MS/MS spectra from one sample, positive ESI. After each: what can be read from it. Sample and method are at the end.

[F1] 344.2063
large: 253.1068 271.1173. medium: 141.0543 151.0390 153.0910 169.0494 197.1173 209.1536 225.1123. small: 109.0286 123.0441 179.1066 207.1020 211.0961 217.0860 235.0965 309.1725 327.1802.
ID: Ion C17H30NO6+, likely [M+NH4]+ of C17H26O6; structure open. Estimated probability 0.97. Eluted at 8.6 min.
Peak assignments: m/z 271.1173 C13H19O6+; m/z 225.1123 C12H17O4+; m/z 209.1536 C13H21O2+; m/z 197.1173 C11H17O3+; m/z 169.0494 C8H9O4+; m/z 153.0910 C9H13O2+; m/z 151.0390 C8H7O3+; m/z 141.0543 C7H9O3+

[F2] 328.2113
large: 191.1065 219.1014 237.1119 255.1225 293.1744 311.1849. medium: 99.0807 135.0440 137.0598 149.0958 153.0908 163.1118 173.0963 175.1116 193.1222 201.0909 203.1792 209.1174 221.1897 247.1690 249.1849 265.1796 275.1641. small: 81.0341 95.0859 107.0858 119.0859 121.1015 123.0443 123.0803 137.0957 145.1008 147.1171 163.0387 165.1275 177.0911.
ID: Ion C17H30NO5+, likely [M+NH4]+ of C17H26O5; structure open. Estimated probability 0.97. Eluted at 8.7 min.
Peak assignments: m/z 311.1849 C17H27O5+; m/z 293.1744 C17H25O4+; m/z 275.1641 C17H23O3+; m/z 265.1796 C16H25O3+; m/z 255.1225 C13H19O5+; m/z 249.1849 C16H25O2+; m/z 247.1690 C16H23O2+; m/z 221.1897 C15H25O+; m/z 209.1174 C12H17O3+; m/z 203.1792 C15H23+; m/z 193.1222 C12H17O2+; m/z 175.1116 C12H15O+; m/z 173.0963 C12H13O+; m/z 165.1275 C11H17O+; m/z 163.1118 C11H15O+; m/z 163.0387 C9H7O3+; m/z 153.0908 C9H13O2+; m/z 149.0958 C10H13O+; m/z 137.0598 C8H9O2+; m/z 135.0440 C8H7O2+; m/z 99.0807 C6H11O+

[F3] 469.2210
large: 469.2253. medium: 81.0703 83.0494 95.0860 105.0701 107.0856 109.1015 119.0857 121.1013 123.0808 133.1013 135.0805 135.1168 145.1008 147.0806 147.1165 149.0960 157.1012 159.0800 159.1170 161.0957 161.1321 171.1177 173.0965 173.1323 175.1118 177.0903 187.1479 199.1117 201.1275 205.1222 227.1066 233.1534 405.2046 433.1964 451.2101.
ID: Best ion formula, uncertain: C27H33O7+. Estimated probability 0.84. Eluted at 7.7 min.
Peak assignments: m/z 469.2253 C27H33O7+ precursor; m/z 233.1534 C15H21O2+; m/z 227.1066 C15H15O2+; m/z 205.1222 C13H17O2+; m/z 201.1275 C14H17O+; m/z 199.1117 C14H15O+; m/z 187.1479 C14H19+; m/z 175.1118 C12H15O+; m/z 173.1323 C13H17+; m/z 173.0965 C12H13O+; m/z 171.1177 C13H15+; m/z 161.1321 C12H17+; m/z 161.0957 C11H13O+; m/z 159.1170 C12H15+; m/z 159.0800 C11H11O+; m/z 157.1012 C12H13+; m/z 149.0960 C10H13O+; m/z 147.1165 C11H15+; m/z 147.0806 C10H11O+; m/z 135.1168 C10H15+; m/z 123.0808 C8H11O+; m/z 121.1013 C9H13+; m/z 119.0857 C9H11+; m/z 109.1015 C8H13+; m/z 107.0856 C8H11+; m/z 105.0701 C8H9+; m/z 95.0860 C7H11+; m/z 83.0494 C5H7O+; m/z 81.0703 C6H9+

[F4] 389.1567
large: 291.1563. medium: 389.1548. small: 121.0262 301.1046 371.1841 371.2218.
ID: Best ion formula, uncertain: C19H26NaO7+. Estimated probability 0.56. Eluted at 8.2 min.
Peak assignments: m/z 389.1548 C19H26NaO7+ precursor; m/z 301.1046 C15H18NaO5+; m/z 291.1563 C15H24NaO4+; m/z 121.0262 C5H6NaO2+

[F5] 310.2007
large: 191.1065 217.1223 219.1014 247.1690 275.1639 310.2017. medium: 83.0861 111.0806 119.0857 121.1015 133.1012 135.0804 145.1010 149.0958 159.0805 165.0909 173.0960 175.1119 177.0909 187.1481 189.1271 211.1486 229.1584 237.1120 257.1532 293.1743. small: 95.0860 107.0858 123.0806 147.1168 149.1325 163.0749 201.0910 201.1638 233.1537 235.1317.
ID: Ion C17H28NO4+, likely [M+NH4]+ of C17H24O4; structure open. Estimated probability 1.00. Eluted at 7.6 min.
Peak assignments: m/z 310.2017 C17H28NO4+ precursor; m/z 293.1743 C17H25O4+; m/z 275.1639 C17H23O3+; m/z 257.1532 C17H21O2+; m/z 247.1690 C16H23O2+; m/z 237.1120 C13H17O4+; m/z 229.1584 C16H21O+; m/z 217.1223 C14H17O2+; m/z 211.1486 C16H19+; m/z 201.1638 C15H21+; m/z 191.1065 C12H15O2+; m/z 189.1271 C13H17O+; m/z 187.1481 C14H19+; m/z 177.0909 C11H13O2+; m/z 175.1119 C12H15O+; m/z 165.0909 C10H13O2+; m/z 163.0749 C10H11O2+; m/z 159.0805 C11H11O+; m/z 149.0958 C10H13O+; m/z 121.1015 C9H13+; m/z 119.0857 C9H11+; m/z 111.0806 C7H11O+; m/z 107.0858 C8H11+; m/z 95.0860 C7H11+; m/z 83.0861 C6H11+

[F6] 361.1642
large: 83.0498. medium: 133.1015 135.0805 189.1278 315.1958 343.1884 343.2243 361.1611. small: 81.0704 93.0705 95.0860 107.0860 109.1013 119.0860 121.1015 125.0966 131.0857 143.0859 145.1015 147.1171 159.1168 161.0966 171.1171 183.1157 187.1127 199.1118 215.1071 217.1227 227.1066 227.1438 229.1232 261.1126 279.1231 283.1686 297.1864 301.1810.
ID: Ion C20H25O6+, likely [M+H]+ of C20H24O6; structure open. Estimated probability 0.82. Eluted at 8.7 min.
Peak assignments: m/z 361.1611 C20H25O6+ precursor; m/z 261.1126 C15H17O4+; m/z 227.1438 C16H19O+; m/z 215.1071 C14H15O2+; m/z 199.1118 C14H15O+; m/z 189.1278 C13H17O+; m/z 187.1127 C13H15O+; m/z 171.1171 C13H15+; m/z 159.1168 C12H15+; m/z 143.0859 C11H11+; m/z 121.1015 C9H13+; m/z 119.0860 C9H11+; m/z 95.0860 C7H11+; m/z 83.0498 C5H7O+

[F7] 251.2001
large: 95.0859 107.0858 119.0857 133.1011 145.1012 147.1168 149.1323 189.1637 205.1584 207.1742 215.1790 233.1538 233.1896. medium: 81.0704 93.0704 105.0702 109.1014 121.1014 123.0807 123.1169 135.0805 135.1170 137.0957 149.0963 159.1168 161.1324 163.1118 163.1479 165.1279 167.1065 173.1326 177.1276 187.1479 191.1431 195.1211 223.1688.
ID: Tentative formulas, best first: C16H27O2+ (78% of fragment height). If C16H27O2+: fragment formulas: 233.1896 C16H25O+, 223.1688 C14H23O2+, 215.1790 C16H23+, 207.1742 C14H23O+, 205.1584 C14H21O+, 191.1431 C13H19O+, 189.1637 C14H21+, 187.1479 C14H19+, 177.1276 C12H17O+, 173.1326 C13H17+, 167.1065 C10H15O2+, 165.1279 C11H17O+, 163.1479 C12H19+, 163.1118 C11H15O+, 161.1324 C12H17+, 149.1323 C11H17+, 149.0963 C10H13O+, 147.1168 C11H15+, 137.0957 C9H13O+, 135.1170 C10H15+, 123.1169 C9H15+, 123.0807 C8H11O+, 121.1014 C9H13+, 119.0857 C9H11+, 109.1014 C8H13+, 107.0858 C8H11+, 105.0702 C8H9+, 95.0859 C7H11+, 93.0704 C7H9+, 81.0704 C6H9+. Neutral losses: H2O to 233.1896, C2H4 to 223.1688, 2 H2O to 215.1790, C2H6O to 205.1584. Eluted at 8.6 min.

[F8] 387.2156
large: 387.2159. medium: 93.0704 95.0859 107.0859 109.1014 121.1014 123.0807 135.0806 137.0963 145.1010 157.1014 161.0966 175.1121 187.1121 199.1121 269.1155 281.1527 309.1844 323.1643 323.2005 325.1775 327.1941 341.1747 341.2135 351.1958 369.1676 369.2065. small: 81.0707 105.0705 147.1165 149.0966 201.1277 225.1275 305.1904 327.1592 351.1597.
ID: Neutral losses: H2O to 369.2065, 2 H2O to 351.1958, C2H6O to 341.1747, CH2O2 + H2O to 323.2005. Small ions: 157.1014 C12H13+, 149.0966 C10H13O+, 147.1165 C11H15+, 137.0963 C9H13O+, 123.0807 C8H11O+, 121.1014 C9H13+, 109.1014 C8H13+, 107.0859 C8H11+, 105.0705 C8H9+, 95.0859 C7H11+, 93.0704 C7H9+. Eluted at 8.1 min.

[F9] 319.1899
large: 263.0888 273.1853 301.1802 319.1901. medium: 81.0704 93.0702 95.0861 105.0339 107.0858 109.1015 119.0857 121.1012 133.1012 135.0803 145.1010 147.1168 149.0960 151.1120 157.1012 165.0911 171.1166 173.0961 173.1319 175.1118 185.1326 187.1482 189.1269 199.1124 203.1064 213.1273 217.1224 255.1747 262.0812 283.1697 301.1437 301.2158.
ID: Ion formula C19H27O4+; adduct and structure open. Estimated probability 0.99. Eluted at 8.5 min.
Candidates for C19H26O4 [M+H]+, with the chance of each: 0.15 CC1CCC2C(C)CC3C4C(C)(C)OC(=O)C4(C)C(=O)C23C1=O; 0.04 elisabanolide, CC1CCC2C(C)C3CC2(C1=O)C(=O)C1(C)C(=O)OC(C)(C)C31; 0.81 not listed
Peak assignments: m/z 319.1901 C19H27O4+ precursor; m/z 301.1802 C19H25O3+; m/z 283.1697 C19H23O2+; m/z 273.1853 C18H25O2+; m/z 255.1747 C18H23O+; m/z 217.1224 C14H17O2+; m/z 213.1273 C15H17O+; m/z 203.1064 C13H15O2+; m/z 199.1124 C14H15O+; m/z 189.1269 C13H17O+; m/z 187.1482 C14H19+; m/z 185.1326 C14H17+; m/z 175.1118 C12H15O+; m/z 173.1319 C13H17+; m/z 173.0961 C12H13O+; m/z 171.1166 C13H15+; m/z 165.0911 C10H13O2+; m/z 157.1012 C12H13+; m/z 151.1120 C10H15O+; m/z 149.0960 C10H13O+; m/z 147.1168 C11H15+; m/z 121.1012 C9H13+; m/z 119.0857 C9H11+; m/z 109.1015 C8H13+; m/z 107.0858 C8H11+; m/z 105.0339 C7H5O+; m/z 95.0861 C7H11+; m/z 93.0702 C7H9+; m/z 81.0704 C6H9+

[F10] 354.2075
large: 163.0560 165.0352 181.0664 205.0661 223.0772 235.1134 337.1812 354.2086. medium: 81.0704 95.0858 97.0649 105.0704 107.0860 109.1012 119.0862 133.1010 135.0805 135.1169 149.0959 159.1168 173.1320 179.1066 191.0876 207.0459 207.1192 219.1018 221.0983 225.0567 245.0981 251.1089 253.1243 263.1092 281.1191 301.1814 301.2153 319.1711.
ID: Neutral losses: NH3 to 337.1812. Small ions: 159.1168 C12H15+, 149.0959 C10H13O+, 135.1169 C10H15+, 119.0862 C9H11+, 109.1012 C8H13+, 107.0860 C8H11+, 105.0704 C8H9+, 97.0649 C6H9O+, 95.0858 C7H11+, 81.0704 C6H9+. Eluted at 8.6 min.

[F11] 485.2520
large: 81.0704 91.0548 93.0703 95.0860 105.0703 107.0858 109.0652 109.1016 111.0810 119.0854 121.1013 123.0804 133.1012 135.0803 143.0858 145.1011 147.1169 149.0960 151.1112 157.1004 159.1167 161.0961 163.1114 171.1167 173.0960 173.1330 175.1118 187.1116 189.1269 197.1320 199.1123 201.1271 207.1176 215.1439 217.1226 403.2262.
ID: Ion C28H37O7+, likely [M+H]+ of C28H36O7; structure open. Estimated probability 0.84. Eluted at 8.1 min.
Peak assignments: m/z 403.2262 C27H31O3+; m/z 217.1226 C14H17O2+; m/z 215.1439 C15H19O+; m/z 207.1176 C16H15+; m/z 201.1271 C14H17O+; m/z 199.1123 C14H15O+; m/z 197.1320 C15H17+; m/z 189.1269 C13H17O+; m/z 187.1116 C13H15O+; m/z 175.1118 C12H15O+; m/z 173.1330 C13H17+; m/z 173.0960 C12H13O+; m/z 171.1167 C13H15+; m/z 163.1114 C11H15O+; m/z 161.0961 C11H13O+; m/z 159.1167 C12H15+; m/z 151.1112 C10H15O+; m/z 149.0960 C10H13O+; m/z 147.1169 C11H15+; m/z 143.0858 C11H11+; m/z 123.0804 C8H11O+; m/z 121.1013 C9H13+; m/z 119.0854 C9H11+; m/z 111.0810 C7H11O+; m/z 109.1016 C8H13+; m/z 109.0652 C7H9O+; m/z 107.0858 C8H11+; m/z 105.0703 C8H9+; m/z 95.0860 C7H11+; m/z 93.0703 C7H9+; m/z 91.0548 C7H7+; m/z 81.0704 C6H9+

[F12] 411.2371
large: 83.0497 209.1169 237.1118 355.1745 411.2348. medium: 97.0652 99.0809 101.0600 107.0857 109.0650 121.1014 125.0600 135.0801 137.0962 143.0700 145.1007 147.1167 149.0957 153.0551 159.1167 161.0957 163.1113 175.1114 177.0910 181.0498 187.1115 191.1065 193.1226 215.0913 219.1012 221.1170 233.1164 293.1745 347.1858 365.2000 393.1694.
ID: Neutral losses: C4H8 to 355.1745. Small ions: 159.1167 C12H15+, 153.0551 C8H9O3+, 147.1167 C11H15+, 137.0962 C9H13O+, 125.0600 C7H9O2+, 121.1014 C9H13+, 109.0650 C7H9O+, 107.0857 C8H11+, 101.0600 C5H9O2+, 99.0809 C6H11O+, 97.0652 C6H9O+, 83.0497 C5H7O+. Eluted at 8.0 min.

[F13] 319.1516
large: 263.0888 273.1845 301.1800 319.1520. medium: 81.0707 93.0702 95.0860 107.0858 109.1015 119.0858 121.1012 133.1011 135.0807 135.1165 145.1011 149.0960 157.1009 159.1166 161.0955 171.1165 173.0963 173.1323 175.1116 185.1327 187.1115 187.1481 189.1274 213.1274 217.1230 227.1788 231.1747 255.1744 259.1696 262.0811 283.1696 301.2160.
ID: Best ion formula, uncertain: C16H24NaO5+. This ion alone may not settle the call. Estimated probability 0.74. Eluted at 8.4 min.
Peak assignments: m/z 319.1520 C16H24NaO5+ precursor; m/z 263.0888 C12H16NaO5+; m/z 217.1230 C14H17O2+; m/z 213.1274 C15H17O+; m/z 189.1274 C13H17O+; m/z 187.1481 C14H19+; m/z 187.1115 C13H15O+; m/z 185.1327 C14H17+; m/z 175.1116 C12H15O+; m/z 173.1323 C13H17+; m/z 173.0963 C12H13O+; m/z 171.1165 C13H15+; m/z 161.0955 C11H13O+; m/z 159.1166 C12H15+; m/z 157.1009 C12H13+; m/z 149.0960 C10H13O+; m/z 135.1165 C10H15+; m/z 121.1012 C9H13+; m/z 119.0858 C9H11+; m/z 109.1015 C8H13+; m/z 107.0858 C8H11+; m/z 95.0860 C7H11+; m/z 93.0702 C7H9+; m/z 81.0707 C6H9+

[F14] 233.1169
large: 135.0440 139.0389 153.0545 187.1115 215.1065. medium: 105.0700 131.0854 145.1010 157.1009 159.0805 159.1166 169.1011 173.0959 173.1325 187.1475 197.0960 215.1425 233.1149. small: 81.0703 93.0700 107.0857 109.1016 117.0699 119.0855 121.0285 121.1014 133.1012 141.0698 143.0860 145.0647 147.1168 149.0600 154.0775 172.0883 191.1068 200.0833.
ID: Tentatively fraxinellone, CC1=C2C(=O)OC(c3ccoc3)C2(C)CCC1 (C14H16O3, [M+H]+). Estimated probability 0.59. Eluted at 8.0 min.
Candidates for C14H16O3 [M+H]+, with the chance of each: 0.59 fraxinellone, CC1=C2C(=O)OC(c3ccoc3)C2(C)CCC1; 0.04 CC1=C2C(=O)OC(c3ccco3)C2(C)CCC1; 0.03 Mexicanin E, C=C1C(=O)OC2CC(C)C3C=CC(=O)C3CC12; 0.34 not listed
Peak assignments: m/z 233.1149 C14H17O3+ precursor; m/z 215.1065 C14H15O2+; m/z 197.0960 C14H13O+; m/z 191.1068 C12H15O2+; m/z 187.1115 C13H15O+; m/z 173.0959 C12H13O+; m/z 169.1011 C13H13+; m/z 159.1166 C12H15+; m/z 159.0805 C11H11O+; m/z 157.1009 C12H13+; m/z 153.0545 C8H9O3+; m/z 139.0389 C7H7O3+; m/z 135.0440 C8H7O2+; m/z 131.0854 C10H11+; m/z 119.0855 C9H11+; m/z 107.0857 C8H11+; m/z 105.0700 C8H9+

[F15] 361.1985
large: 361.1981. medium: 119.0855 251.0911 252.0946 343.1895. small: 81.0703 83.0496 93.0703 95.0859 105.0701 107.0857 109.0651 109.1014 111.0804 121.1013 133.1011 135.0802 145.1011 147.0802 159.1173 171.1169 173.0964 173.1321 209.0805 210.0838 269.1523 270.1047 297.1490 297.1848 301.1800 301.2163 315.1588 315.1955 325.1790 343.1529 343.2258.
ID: Best ion formula, uncertain: C19H30NaO5+. This ion alone may not settle the call. Eluted at 8.1 min.

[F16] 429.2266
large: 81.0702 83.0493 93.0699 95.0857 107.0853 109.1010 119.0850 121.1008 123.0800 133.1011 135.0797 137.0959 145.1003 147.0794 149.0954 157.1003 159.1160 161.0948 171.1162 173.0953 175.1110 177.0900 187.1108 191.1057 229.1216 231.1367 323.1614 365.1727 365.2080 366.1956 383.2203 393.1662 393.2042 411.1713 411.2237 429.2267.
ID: Ion formula C25H33O6+; adduct and structure open. Eluted at 7.5 min.

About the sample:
Source given for the study: environmental samples
Instrument: Q Exactive
Preparation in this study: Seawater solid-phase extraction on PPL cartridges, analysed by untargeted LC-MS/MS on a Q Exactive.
Extract: PPL solid-phase extraction
Material: coastal sea water DOM
Project: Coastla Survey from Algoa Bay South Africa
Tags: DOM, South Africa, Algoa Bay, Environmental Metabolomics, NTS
